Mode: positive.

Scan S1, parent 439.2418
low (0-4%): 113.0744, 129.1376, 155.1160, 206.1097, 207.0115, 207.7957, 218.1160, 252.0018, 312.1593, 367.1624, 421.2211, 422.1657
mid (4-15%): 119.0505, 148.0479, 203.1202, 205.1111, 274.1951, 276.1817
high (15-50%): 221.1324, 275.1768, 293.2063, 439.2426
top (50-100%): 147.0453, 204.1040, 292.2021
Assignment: Ion formula probably C25H32N3O4+. The selected precursor is its M+1 isotope peak. RT 170 s.

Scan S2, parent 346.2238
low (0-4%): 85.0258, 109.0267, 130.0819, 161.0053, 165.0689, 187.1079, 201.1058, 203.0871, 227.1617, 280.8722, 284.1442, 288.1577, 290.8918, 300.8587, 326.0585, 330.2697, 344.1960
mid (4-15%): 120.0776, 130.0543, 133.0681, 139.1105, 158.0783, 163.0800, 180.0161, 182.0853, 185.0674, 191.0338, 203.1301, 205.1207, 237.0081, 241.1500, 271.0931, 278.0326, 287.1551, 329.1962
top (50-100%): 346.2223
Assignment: Ion formula probably C17H32NO6+. This scan alone may not settle the call. RT 177 s.

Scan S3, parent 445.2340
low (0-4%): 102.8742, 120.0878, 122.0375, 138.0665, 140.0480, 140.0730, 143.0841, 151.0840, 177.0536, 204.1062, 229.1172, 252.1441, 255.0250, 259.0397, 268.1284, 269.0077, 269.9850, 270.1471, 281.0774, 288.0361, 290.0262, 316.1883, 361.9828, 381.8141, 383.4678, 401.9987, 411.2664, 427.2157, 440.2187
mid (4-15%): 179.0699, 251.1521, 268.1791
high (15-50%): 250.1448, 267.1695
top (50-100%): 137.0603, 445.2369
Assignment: [M+H]+ of C24H32N2O6; best candidate, uncertain: JBIR-94, COc1cc(CCC(=O)NCCCCNC(=O)CCc2ccc(O)c(OC)c2)ccc1O. Likely class: Phenols. RT 188 s.
Assigned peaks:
- 445.2369 = precursor
- 281.0774 = C12H13N2O6+
- 270.1471 = C17H20NO2+
- 267.1695 = C14H23N2O3+
- 252.1441 = C10H22NO6+
- 250.1448 = C14H20NO3+
- 229.1172 = C10H17N2O4+
- 179.0699 = C10H11O3+
- 177.0536 = C10H9O3+
- 137.0603 = C8H9O2+
Candidates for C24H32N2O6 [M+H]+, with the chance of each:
- 0.58 JBIR-94, COc1cc(CCC(=O)NCCCCNC(=O)CCc2ccc(O)c(OC)c2)ccc1O
- 0.03 COc1ccc(CCC(=O)NCCCCNC(=O)CCc2ccc(OC)c(O)c2)cc1O (in silico)
- 0.39 not listed

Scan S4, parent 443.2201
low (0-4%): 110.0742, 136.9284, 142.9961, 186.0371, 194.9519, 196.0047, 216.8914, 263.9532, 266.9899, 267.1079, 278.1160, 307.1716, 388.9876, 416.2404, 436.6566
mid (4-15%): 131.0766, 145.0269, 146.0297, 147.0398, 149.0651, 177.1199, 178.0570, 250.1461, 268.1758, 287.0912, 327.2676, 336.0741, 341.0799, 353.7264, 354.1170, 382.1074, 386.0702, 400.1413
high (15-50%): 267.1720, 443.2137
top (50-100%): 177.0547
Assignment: Ion formula probably C24H31N2O6+. RT 198 s.
Assigned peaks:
- 443.2137 = precursor
- 287.0912 = C16H15O5+
- 267.1720 = C14H23N2O3+
- 177.0547 = C10H9O3+
- 147.0398 = C4H7N2O4+

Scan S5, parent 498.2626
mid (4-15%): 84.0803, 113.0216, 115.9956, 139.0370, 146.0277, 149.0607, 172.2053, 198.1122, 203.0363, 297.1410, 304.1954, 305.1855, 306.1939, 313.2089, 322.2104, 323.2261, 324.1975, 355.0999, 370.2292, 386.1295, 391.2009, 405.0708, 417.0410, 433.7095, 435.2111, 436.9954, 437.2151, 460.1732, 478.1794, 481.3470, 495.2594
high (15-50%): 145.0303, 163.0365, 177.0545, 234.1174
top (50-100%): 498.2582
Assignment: Likely Di-feruloyl-spermidine, COc1cc(C=CC(=O)NCCCCNCCCNC(=O)C=Cc2ccc(O)c(OC)c2)ccc1O or a close isomer (C27H35N3O6, [M+H]+). RT 174 s.
Assigned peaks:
- 498.2582 = precursor
- 391.2009 = C24H27N2O3+
- 370.2292 = C25H28N3+
- 324.1975 = C21H26NO2+
- 322.2104 = C17H28N3O3+
- 305.1855 = C17H25N2O3+
- 198.1122 = C10H16NO3+
- 177.0545 = C10H9O3+
- 172.2053 = C11H26N+
- 149.0607 = C9H9O2+
- 84.0803 = C5H10N+
Candidates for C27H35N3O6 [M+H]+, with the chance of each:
- 0.45 Di-feruloyl-spermidine, COc1cc(C=CC(=O)NCCCCNCCCNC(=O)C=Cc2ccc(O)c(OC)c2)ccc1O
- 0.04 COc1cc(C=CC(=O)NCCCCN(CCCN)C(=O)C=Cc2ccc(O)c(OC)c2)ccc1O
- 0.51 not listed

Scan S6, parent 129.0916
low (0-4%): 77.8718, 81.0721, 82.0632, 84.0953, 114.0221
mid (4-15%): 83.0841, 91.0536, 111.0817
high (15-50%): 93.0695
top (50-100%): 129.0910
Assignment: The ion is C7H13O2+. This scan alone may not settle the call. RT 195 s.

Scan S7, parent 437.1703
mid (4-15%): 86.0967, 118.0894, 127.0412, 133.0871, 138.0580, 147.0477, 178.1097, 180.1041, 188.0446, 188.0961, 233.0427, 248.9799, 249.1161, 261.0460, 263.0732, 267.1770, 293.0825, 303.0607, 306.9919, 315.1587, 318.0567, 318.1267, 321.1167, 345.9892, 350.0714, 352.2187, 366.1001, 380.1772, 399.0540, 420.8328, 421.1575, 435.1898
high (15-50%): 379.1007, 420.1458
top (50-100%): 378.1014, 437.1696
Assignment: Ion formula probably C24H25N2O6+. This scan alone may not settle the call. RT 191 s.

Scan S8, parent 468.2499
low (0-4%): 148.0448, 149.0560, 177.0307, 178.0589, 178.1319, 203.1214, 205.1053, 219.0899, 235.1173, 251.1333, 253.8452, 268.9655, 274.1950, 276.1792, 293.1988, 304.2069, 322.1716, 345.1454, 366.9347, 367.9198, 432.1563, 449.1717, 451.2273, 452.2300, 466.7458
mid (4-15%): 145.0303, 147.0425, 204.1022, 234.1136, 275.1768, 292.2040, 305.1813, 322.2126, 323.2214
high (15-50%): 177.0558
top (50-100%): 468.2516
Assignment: Tentatively COc1cc(C=CC(=O)NCCCCN(CCCN)C(=O)C=Cc2ccc(O)cc2)ccc1O or a related isomer (C26H33N3O5, [M+H]+). Likely class: Cinnamic acids and derivatives. RT 172 s.
Assigned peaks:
- 468.2516 = precursor
- 345.1454 = C18H21N2O5+
- 322.2126 = C17H28N3O3+
- 304.2069 = C22H26N+
- 275.1768 = C16H23N2O2+
- 234.1136 = C13H16NO3+
- 219.0899 = C15H11N2+
- 204.1022 = C12H14NO2+
- 177.0558 = C10H9O3+
- 177.0307 = C8H5N2O3+
- 149.0560 = C4H9N2O4+
Candidates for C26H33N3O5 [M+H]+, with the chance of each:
- 0.11 COc1cc(C=CC(=O)NCCCCN(CCCN)C(=O)C=Cc2ccc(O)cc2)ccc1O
- 0.11 COc1cc(C=CC(=O)NCCCCNCCCNC(=O)C=Cc2ccc(O)cc2)ccc1O
- 0.10 COc1cc(C=CC(=O)N(CCCCN)CCCNC(=O)C=Cc2ccc(O)cc2)ccc1O
- 0.05 COc1cc(C=CC(=O)NCCCNCCCCNC(=O)C=Cc2ccc(O)cc2)ccc1O
- 0.63 not listed

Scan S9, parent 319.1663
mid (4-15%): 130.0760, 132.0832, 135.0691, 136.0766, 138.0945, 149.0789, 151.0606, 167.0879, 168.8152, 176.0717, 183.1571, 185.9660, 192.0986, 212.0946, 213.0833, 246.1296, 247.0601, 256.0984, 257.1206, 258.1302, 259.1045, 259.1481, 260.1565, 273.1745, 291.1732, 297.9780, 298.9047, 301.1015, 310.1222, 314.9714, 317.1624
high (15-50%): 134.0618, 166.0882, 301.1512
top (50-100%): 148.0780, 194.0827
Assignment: C17H23N2O4+; most likely C17H22N2O4 as [M+H]+. No structure assigned. RT 199 s.

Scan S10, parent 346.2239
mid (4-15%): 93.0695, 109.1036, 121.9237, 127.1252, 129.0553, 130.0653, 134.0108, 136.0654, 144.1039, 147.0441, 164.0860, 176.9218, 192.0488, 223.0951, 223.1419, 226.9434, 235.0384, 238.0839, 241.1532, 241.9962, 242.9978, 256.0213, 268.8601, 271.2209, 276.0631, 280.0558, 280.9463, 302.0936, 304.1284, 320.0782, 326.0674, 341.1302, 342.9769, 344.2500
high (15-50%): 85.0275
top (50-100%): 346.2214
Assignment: Ion formula probably C17H32NO6+. This scan alone may not settle the call. RT 175 s.

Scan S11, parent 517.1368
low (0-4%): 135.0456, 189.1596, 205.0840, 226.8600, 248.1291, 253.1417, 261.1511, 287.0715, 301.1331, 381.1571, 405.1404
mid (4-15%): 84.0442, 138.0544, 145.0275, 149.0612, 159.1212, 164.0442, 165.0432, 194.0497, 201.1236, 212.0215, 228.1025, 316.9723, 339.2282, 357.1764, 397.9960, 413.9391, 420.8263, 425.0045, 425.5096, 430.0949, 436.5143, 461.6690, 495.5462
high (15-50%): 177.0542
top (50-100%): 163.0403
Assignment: C25H25O12+; most likely C25H24O12 as [M+H]+. No structure assigned. RT 186 s.

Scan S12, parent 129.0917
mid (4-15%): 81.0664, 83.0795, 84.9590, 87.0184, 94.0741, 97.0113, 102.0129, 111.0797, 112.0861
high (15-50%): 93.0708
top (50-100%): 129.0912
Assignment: The ion is C7H13O2+. This scan alone may not settle the call. RT 193 s.

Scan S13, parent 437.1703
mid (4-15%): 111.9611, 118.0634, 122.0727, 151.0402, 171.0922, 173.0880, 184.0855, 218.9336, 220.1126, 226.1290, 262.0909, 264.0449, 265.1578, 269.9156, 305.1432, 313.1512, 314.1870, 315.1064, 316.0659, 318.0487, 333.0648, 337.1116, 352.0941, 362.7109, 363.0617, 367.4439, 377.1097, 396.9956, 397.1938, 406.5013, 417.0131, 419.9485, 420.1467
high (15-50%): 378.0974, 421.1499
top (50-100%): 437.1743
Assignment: Ion formula probably C24H25N2O6+. This scan alone may not settle the call. RT 192 s.

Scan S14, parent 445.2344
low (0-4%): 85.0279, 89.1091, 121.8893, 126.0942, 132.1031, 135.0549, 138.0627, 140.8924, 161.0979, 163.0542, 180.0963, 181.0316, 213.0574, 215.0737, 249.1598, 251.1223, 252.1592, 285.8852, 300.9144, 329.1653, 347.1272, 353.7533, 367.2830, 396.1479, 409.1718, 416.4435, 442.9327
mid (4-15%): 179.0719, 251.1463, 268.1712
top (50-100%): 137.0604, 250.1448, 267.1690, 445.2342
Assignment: [M+H]+ of C24H32N2O6; best candidate, uncertain: JBIR-94, COc1cc(CCC(=O)NCCCCNC(=O)CCc2ccc(O)c(OC)c2)ccc1O. RT 187 s.
Assigned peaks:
- 445.2342 = precursor
- 267.1690 = C14H23N2O3+
- 250.1448 = C14H20NO3+
- 137.0604 = C8H9O2+
Candidates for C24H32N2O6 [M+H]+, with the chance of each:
- 0.65 JBIR-94, COc1cc(CCC(=O)NCCCCNC(=O)CCc2ccc(O)c(OC)c2)ccc1O
- 0.35 not listed

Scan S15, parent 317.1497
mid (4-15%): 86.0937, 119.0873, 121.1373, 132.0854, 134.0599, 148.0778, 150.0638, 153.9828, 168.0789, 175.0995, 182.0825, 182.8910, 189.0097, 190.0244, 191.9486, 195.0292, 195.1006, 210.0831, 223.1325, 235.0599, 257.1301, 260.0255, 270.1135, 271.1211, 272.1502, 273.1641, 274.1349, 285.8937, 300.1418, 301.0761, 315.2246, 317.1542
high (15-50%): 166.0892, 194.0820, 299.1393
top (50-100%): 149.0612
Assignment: C17H21N2O4+; most likely C17H20N2O4 as [M+H]+. No structure assigned. Much of the strong signal is not assigned to this ion. RT 193 s.

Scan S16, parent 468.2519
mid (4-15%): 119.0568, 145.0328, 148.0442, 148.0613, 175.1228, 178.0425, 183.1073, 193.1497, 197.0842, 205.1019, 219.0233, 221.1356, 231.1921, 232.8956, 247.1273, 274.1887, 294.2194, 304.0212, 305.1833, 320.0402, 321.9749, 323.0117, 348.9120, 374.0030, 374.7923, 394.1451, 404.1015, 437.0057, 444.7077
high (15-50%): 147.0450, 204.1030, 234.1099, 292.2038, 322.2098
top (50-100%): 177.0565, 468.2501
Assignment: C26H34N3O5+; most likely C26H33N3O5 as [M+H]+. No structure assigned. RT 170 s.
Assigned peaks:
- 468.2501 = precursor
- 322.2098 = C17H28N3O3+
- 247.1273 = C10H19N2O5+
- 234.1099 = C8H16N3O5+
- 205.1019 = C16H13+
- 204.1030 = C12H14NO2+
- 175.1228 = C11H15N2+
- 148.0613 = C5H10NO4+
- 147.0450 = C9H7O2+
Candidates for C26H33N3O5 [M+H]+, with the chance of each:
- 0.15 COc1cc(C=CC(=O)NCCCCNCCCNC(=O)C=Cc2ccc(O)cc2)ccc1O
- 0.14 COc1cc(C=CC(=O)NCCCNCCCCNC(=O)C=Cc2ccc(O)cc2)ccc1O
- 0.05 COc1cc(C=CC(=O)N(CCCN)CCCCNC(=O)C=Cc2ccc(O)cc2)ccc1O
- 0.05 COc1cc(C=CC(=O)N(CCCCN)CCCNC(=O)C=Cc2ccc(O)cc2)ccc1O
- 0.61 not listed

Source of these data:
Source: Homo sapiens
Mass spectrometer: impact
Sample: time: day 24; clinical group: healthy; method: C18 reverse phase, ESI positive, Maxis Impact HD; extract: ethanol-water (9:1); material: feces
Study: Malawi Legume Study
MassIVE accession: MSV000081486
